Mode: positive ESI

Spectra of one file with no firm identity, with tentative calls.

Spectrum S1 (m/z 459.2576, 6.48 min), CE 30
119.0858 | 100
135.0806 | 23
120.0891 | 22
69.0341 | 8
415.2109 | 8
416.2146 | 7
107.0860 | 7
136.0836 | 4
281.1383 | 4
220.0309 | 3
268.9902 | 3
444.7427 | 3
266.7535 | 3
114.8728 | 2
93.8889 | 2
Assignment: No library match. No confident formula. Low-mass fragments fit 135.0806 C9H11O+, 119.0858 C9H11+, 107.0860 C8H11+, 69.0341 C4H5O+.

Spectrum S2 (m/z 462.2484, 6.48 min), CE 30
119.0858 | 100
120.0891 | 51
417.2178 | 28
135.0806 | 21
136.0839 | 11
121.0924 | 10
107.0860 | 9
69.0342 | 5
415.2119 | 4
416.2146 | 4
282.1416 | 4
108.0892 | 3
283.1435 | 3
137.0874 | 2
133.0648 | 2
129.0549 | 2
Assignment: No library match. No confident formula. Low-mass fragments fit 135.0806 C9H11O+, 119.0858 C9H11+, 107.0860 C8H11+.

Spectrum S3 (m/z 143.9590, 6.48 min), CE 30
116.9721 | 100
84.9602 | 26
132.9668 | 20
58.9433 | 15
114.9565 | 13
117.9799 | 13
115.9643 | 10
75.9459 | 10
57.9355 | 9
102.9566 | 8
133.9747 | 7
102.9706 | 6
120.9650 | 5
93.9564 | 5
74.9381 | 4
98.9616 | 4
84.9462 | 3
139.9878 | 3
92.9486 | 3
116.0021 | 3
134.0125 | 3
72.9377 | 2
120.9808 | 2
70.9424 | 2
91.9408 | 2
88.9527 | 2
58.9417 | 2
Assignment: Likely inorganic or metal-containing ion. Estimated probability 0.80.

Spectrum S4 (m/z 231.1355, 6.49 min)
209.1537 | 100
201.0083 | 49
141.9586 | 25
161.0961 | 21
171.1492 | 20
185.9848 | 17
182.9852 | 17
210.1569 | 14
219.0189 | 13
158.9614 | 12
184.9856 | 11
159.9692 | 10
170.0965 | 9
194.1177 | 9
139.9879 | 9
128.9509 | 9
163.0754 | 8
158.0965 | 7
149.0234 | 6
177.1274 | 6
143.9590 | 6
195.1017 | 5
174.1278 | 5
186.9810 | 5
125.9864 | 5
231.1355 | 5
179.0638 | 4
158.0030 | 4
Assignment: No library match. No confident formula. Low-mass fragments fit 174.1278 C12H16N+, 171.1492 C9H19N2O+, 170.0965 C12H12N+, 161.0961 C11H13O+, 158.0965 C11H12N+.

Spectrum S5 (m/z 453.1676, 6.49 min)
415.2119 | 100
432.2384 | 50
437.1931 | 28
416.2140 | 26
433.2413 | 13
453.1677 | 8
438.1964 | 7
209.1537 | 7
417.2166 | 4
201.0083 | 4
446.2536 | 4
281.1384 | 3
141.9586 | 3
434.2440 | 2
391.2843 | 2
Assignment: Ion formula C24H30KO6+; adduct and structure open. Another ion of the same compound would help confirm this. Some main peaks are unassigned, so the spectrum may be mixed.

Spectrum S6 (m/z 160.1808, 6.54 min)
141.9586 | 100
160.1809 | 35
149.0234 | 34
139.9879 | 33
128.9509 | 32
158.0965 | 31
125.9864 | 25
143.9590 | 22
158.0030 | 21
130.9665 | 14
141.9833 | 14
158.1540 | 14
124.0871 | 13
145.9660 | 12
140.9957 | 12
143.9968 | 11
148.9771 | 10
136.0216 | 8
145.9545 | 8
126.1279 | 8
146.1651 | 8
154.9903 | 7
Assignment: Ion formula C8H22N3+; adduct and structure open. A better scan would help confirm this. Some main peaks are unassigned, so the spectrum may be mixed.

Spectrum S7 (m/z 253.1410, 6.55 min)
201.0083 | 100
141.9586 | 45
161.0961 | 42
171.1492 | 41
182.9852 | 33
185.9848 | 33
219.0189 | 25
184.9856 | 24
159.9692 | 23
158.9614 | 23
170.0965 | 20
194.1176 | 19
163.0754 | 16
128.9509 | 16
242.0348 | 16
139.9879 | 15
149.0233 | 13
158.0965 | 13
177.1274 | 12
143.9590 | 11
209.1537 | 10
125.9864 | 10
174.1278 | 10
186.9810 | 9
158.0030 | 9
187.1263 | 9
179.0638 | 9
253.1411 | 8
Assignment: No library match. No confident formula. Low-mass fragments fit 174.1278 C12H16N+, 170.0965 C12H12N+, 158.0965 C11H12N+.

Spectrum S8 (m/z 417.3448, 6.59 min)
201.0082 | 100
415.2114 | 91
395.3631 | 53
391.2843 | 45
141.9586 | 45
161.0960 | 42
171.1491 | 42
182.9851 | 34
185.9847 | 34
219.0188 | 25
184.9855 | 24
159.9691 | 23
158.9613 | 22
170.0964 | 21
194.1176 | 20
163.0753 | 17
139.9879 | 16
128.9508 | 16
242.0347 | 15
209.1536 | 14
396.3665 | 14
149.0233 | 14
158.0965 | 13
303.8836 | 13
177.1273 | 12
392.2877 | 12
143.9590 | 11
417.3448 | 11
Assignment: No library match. No confident formula. Low-mass fragments fit 158.0965 C11H12N+, 149.0233 C8H5O3+.
